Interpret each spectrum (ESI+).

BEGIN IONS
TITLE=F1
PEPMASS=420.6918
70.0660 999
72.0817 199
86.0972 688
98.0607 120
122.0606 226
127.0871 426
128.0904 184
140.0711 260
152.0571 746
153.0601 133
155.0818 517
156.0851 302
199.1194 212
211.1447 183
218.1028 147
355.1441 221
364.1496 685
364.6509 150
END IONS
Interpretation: Small ions: 155.0818 C7H11N2O2+, 140.0711 C7H10NO2+, 127.0871 C6H11N2O+, 122.0606 C7H8NO+, 98.0607 C5H8NO+, 86.0972 C5H12N+. Commonly read as 86.0972 (leucine or isoleucine immonium), though other structures fit. Eluted at 7.2 min.

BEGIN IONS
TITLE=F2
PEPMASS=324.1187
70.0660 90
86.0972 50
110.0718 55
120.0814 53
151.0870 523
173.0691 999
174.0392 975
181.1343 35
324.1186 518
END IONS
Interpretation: Small ions: 151.0870 C8H11N2O+, 120.0814 C8H10N+, 110.0718 C5H8N3+. Eluted at 6.7 min.

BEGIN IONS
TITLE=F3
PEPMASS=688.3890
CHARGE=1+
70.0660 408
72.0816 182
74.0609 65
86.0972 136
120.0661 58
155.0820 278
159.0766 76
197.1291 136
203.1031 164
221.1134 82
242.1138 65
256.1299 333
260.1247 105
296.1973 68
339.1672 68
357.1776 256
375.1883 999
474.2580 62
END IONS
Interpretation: Small ions: 159.0766 C6H11N2O3+, 155.0820 C7H11N2O2+, 120.0661 C4H10NO3+, 86.0972 C5H12N+. Eluted at 7.2 min.

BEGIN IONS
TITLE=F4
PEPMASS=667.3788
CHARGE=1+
70.0660 999 C4H8N+
86.0973 404 C5H12N+
87.0561 165 C3H7N2O+
133.0613 88 C4H9N2O3+
183.1498 879 C10H19N2O+
184.1090 85 C8H14N3O2+
211.1448 609 C11H19N2O2+
212.1036 562 C9H14N3O3+
244.1297 141 C10H18N3O4+
308.1604 90
309.1565 145
325.1881 326 C15H25N4O4+
343.1984 461
394.2462 81 C19H32N5O4+
405.2155 81 C20H29N4O5+
535.3248 159 C26H43N6O6+
554.2941 169 C24H40N7O8+
667.3795 665 C30H51N8O9+ (precursor)
END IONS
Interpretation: Best ion formula, uncertain: C30H51N8O9+. Estimated probability 0.51. Eluted at 6.9 min.

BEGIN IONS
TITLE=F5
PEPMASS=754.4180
70.0660 647 C4H8N+
72.0817 107 C4H10N+
98.0606 65 C5H8NO+
126.0556 58 C6H8NO2+
171.1131 58 C8H15N2O2+
173.1289 125 C8H17N2O2+
181.0980 155 C9H13N2O2+
183.1502 173 C10H19N2O+
195.1134 67 C10H15N2O2+
199.1083 190 C9H15N2O3+
201.1242 67 C9H17N2O3+
211.1447 262 C11H19N2O2+
249.1271 104 C10H21N2O3S+
280.1664 61 C14H22N3O3+
296.1611 172 C14H22N3O4+
395.2288 56
447.2278 111 C19H35N4O6S+
544.2819 999
END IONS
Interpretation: Likely formula C35H59N7O9S ([M+H]+, ion C35H60N7O9S+). Estimated probability 0.87. Eluted at 7.4 min.

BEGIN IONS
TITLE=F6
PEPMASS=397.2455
60.0453 227 C2H6NO+
70.0660 999 C4H8N+
72.0816 135 C4H10N+
84.0815 227 C5H10N+
86.0972 742 C5H12N+
98.0971 154 C6H12N+
116.0711 339 C5H10NO2+
167.1548 660 C10H19N2+
169.1339 45 C9H17N2O+
195.1498 421 C11H19N2O+
197.1654 99 C11H21N2O+
223.1447 920 C12H19N2O2+
225.1601 103 C12H21N2O2+
297.1168 81
322.2137 141 C17H28N3O3+ (loss of C2H5NO2)
341.1333 113
370.2539 96
397.2451 121 C19H33N4O5+ (precursor)
END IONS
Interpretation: Best ion formula, uncertain: C19H33N4O5+. Estimated probability 0.51. Eluted at 7.0 min.

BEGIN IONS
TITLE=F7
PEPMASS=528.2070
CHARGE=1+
70.0660 828 C4H8N+
95.0610 36 C5H7N2+
112.0875 78 C5H10N3+
114.1031 30
115.0871 162 C5H11N2O+
139.0869 46 C7H11N2O+
157.0977 167 C7H13N2O2+
167.0279 73 C7H7N2OS+
182.0928 32
199.1196 418 C8H15N4O2+
213.0337 34
215.0311 88
256.1664 34 C12H22N3O3+
261.0369 44
330.0948 249 C13H20N3O3S2+
397.1664 147 C16H25N6O4S+
501.2906 55
528.2075 999 C21H34N7O5S2+ (precursor)
END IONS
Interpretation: [M+H]+ of C21H33N7O5S2; a weak lead is Pseudotetratide A, CSCCC(NC(=O)c1csc(C2CCCN2C(=O)C(CCCNC(=N)N)NC(C)=O)n1)C(=O)O or something close to it. Estimated probability 0.51. Eluted at 6.8 min.
Structure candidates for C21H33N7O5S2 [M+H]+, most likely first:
Pseudotetratide A, CSCCC(NC(=O)c1csc(C2CCCN2C(=O)C(CCCNC(=N)N)NC(C)=O)n1)C(=O)O: 0.42
other: 0.58

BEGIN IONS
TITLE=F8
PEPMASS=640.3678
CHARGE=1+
70.0660 605 C4H8N+
147.0768 201 C5H11N2O3+
169.1341 168 C9H17N2O+
173.1291 91 C8H17N2O2+
183.1498 34
197.1291 106 C10H17N2O2+
201.1237 51 C9H17N2O3+
212.1030 33
227.1032 58 C10H15N2O4+
244.1297 999 C10H18N3O4+
298.1764 96 C14H24N3O4+
397.2452 48
440.2515 134 C20H34N5O6+
END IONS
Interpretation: Best ion formula, uncertain: C29H50N7O9+. Estimated probability 0.67. Eluted at 7.0 min.

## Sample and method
Species: Pseudomonas plecoglossicida
Instrument: Q Exactive
Preparation in this study: Strains cultured, extracted and analyzed by LC-MS/MS on a Q Exactive.
Strain: YNA158
Title: Tiny Earth JGI strains Batch 1
Accession: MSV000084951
